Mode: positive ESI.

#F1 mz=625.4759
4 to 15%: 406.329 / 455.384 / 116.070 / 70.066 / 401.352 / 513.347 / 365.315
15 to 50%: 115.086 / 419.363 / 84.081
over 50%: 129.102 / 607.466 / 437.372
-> C35H65N2O7+; most likely C35H64N2O7 as [M+H]+. No structure assigned. Likely class: Carboxylic acids and derivatives. A better scan would help confirm this. Estimated probability 0.89. Elutes at 1240 s.
Peaks: 607.466 C35H63N2O6+ loss of H2O | 455.384 C26H51N2O4+ | 437.372 C26H49N2O3+ | 419.363 C26H47N2O2+ | 401.352 C26H45N2O+ | 365.315 C22H41N2O2+ | 129.102 C6H13N2O+ | 116.070 C5H10NO2+ | 115.086 C5H11N2O+ | 84.081 C5H10N+ | 70.066 C4H8N+
Chance of each structure for C35H64N2O7 [M+H]+: CCCCCC=CCCCCCCCC(=O)OC(CCCCCCC)CCCCCCC(=O)NCC(=O)NC(CO)C(=O)O, p=0.06 | CCCCC=CCCCCCCCC(=O)OC(CCCCCCCC)CCCCCCC(=O)NCC(=O)NC(CO)C(=O)O, p=0.05 | other, p=0.89

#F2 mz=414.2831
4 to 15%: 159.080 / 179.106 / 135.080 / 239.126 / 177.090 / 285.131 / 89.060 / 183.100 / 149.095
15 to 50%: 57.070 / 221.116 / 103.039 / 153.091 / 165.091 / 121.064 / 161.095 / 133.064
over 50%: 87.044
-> C22H40NO6+; most likely C22H36O6 as [M+NH4]+. No structure assigned. Estimated probability 0.85. Elutes at 1237 s.
Peaks: 221.116 C13H17O3+ | 179.106 C11H15O2+ | 177.090 C11H13O2+ | 165.091 C10H13O2+ | 161.095 C11H13O+ | 159.080 C11H11O+ | 153.091 C9H13O2+ | 149.095 C10H13O+ | 135.080 C9H11O+ | 133.064 C9H9O+ | 121.064 C8H9O+ | 103.039 C4H7O3+ | 87.044 C4H7O2+ | 57.070 C4H9+
Chance of each structure for C22H36O6 [M+NH4]+: CC(C)(C)CC(C)(C)c1ccc(OCCOCCOCCOCC(=O)O)cc1 (in silico), p=0.11 | 2-[2-[2-[2-(4-octylphenoxy)ethoxy]ethoxy]ethoxy]acetic acid, CCCCCCCCc1ccc(OCCOCCOCCOCC(=O)O)cc1, p=0.08 | CCCCCC(C)(C)c1ccc(OCCOCCOCCOCC(=O)O)cc1, p=0.05 | other, p=0.76

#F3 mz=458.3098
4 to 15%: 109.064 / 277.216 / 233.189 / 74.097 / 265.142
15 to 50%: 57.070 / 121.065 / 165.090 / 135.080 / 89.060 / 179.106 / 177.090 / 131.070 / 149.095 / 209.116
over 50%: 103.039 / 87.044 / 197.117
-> C24H44NO7+; most likely C24H40O7 as [M+NH4]+. No structure assigned. Estimated probability 0.81. Elutes at 1233 s.
Peaks: 277.216 C18H29O2+ | 233.189 C16H25O+ | 209.116 C12H17O3+ | 197.117 C11H17O3+ | 179.106 C11H15O2+ | 177.090 C11H13O2+ | 165.090 C10H13O2+ | 149.095 C10H13O+ | 135.080 C9H11O+ | 131.070 C6H11O3+ | 121.065 C8H9O+ | 109.064 C7H9O+ | 103.039 C4H7O3+ | 87.044 C4H7O2+ | 57.070 C4H9+
Chance of each structure for C24H40O7 [M+NH4]+: CC(C)(C)CC(C)(C)c1ccc(OCCOCCOCCOCCOCC(=O)O)cc1 (in silico), p=0.12 | CCCCCC(C)(C)c1ccc(OCCOCCOCCOCCOCC(=O)O)cc1, p=0.10 | other, p=0.78

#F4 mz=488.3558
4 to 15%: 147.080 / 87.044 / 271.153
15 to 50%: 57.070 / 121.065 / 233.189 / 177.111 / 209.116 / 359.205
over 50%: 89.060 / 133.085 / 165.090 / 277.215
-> Likely CC(C)(C)CC(C)(C)c1ccc(OCCOCCOCCOCCOCCOCCO)cc1 (C26H46O7, [M+NH4]+). Likely class: Benzene and substituted derivatives. Estimated probability 0.77. Elutes at 1231 s.
Peaks: 359.205 C18H31O7+ from *c1ccc(OCCOCCOCCOCCOCCOCCO)cc1 | 271.153 C14H23O5+ | 233.189 C16H25O+ from *CCOc1ccc(C(C)(C)CC(C)(C)C)cc1 | 209.116 C12H17O3+ | 165.090 C10H13O2+ | 147.080 C10H11O+ | 121.065 C8H9O+ | 87.044 C4H7O2+ | 57.070 C4H9+ from *C(C)(C)C
Chance of each structure for C26H46O7 [M+NH4]+: CC(C)(C)CC(C)(C)c1ccc(OCCOCCOCCOCCOCCOCCO)cc1, p=0.77 | other, p=0.23

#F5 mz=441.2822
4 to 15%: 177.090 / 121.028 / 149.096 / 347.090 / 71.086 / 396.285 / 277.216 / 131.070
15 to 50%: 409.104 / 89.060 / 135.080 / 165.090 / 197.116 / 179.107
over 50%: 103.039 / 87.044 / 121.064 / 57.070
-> Tentatively CCCCCCCCc1ccc(OCCOCCOCCOCCOCC(=O)O)cc1 or a related isomer (C24H40O7, [M+H]+). Estimated probability 0.51. Elutes at 1234 s.
Peaks: 277.216 C18H29O2+ | 197.116 C11H17O3+ | 179.107 C11H15O2+ | 177.090 C11H13O2+ | 165.090 C10H13O2+ | 149.096 C10H13O+ | 135.080 C9H11O+ | 131.070 C6H11O3+ | 121.064 C8H9O+ | 121.028 C7H5O2+ | 103.039 C4H7O3+ | 87.044 C4H7O2+ | 71.086 C5H11+ | 57.070 C4H9+
Chance of each structure for C24H40O7 [M+H]+: CCCCCCCCc1ccc(OCCOCCOCCOCCOCC(=O)O)cc1, p=0.29 | CCCCCC(C)(C)c1ccc(OCCOCCOCCOCCOCC(=O)O)cc1, p=0.04 | CC(C)(C)CC(C)(C)c1ccc(OCCOCCOCCOCCOCC(=O)O)cc1 (in silico), p=0.03 | other, p=0.64

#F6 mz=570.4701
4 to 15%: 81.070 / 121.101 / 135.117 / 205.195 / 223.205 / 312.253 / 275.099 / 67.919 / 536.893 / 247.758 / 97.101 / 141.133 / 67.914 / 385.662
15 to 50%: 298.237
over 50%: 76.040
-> C33H64NO6+; most likely C33H63NO6 as [M+H]+. No structure assigned. Likely class: Carboxylic acids and derivatives. Estimated probability 0.84. Elutes at 1242 s.
Peaks: 312.253 C18H34NO3+ | 298.237 C17H32NO3+ | 223.205 C15H27O+ | 205.195 C15H25+ | 135.117 C10H15+ | 121.101 C9H13+ | 97.101 C7H13+ | 81.070 C6H9+ | 76.040 C2H6NO2+
Chance of each structure for C33H63NO6 [M+H]+: CC(C)CCCCCCCCCCC(CC(=O)NCC(=O)O)OC(=O)CC(O)CCCCCCCCCC(C)C (in silico), p=0.20 | other, p=0.80

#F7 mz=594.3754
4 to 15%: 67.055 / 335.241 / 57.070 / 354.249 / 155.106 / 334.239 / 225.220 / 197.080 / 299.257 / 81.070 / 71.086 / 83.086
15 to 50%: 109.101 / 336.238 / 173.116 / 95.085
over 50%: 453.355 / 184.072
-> Best ion formula, uncertain: C29H57NO9P+. Likely class: Glycerophospholipids. Estimated probability 0.78. Elutes at 1242 s.
Peaks: 453.355 C27H49O5+ | 336.238 C16H34NO6+ | 299.257 C18H35O3+ | 225.220 C15H29O+ | 197.080 C10H13O4+ | 184.072 C5H15NO4P+ | 173.116 C9H17O3+ | 155.106 C9H15O2+ | 109.101 C8H13+ | 95.085 C7H11+ | 83.086 C6H11+ | 81.070 C6H9+ | 71.086 C5H11+ | 67.055 C5H7+ | 57.070 C4H9+

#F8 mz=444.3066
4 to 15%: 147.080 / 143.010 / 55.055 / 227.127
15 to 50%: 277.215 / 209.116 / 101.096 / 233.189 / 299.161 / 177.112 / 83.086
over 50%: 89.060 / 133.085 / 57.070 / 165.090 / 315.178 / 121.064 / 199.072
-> Fragments with one fitting formula: 121.064 C8H9O+, 101.096 C6H13O+, 89.060 C4H9O2+, 83.086 C6H11+, 57.070 C4H9+, 55.055 C4H7+. Elutes at 1236 s.

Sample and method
Sample origin: Roseibacterium elongatum
Instrument: Q Exactive Plus
Preparation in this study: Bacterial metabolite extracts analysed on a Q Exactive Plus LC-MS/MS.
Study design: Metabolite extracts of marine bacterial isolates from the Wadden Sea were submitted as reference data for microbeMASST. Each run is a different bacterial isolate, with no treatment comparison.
Material: bacterial metabolite extract
Setting: Wadden Sea isolate
Title: microbeMASST submission MPI Bremen
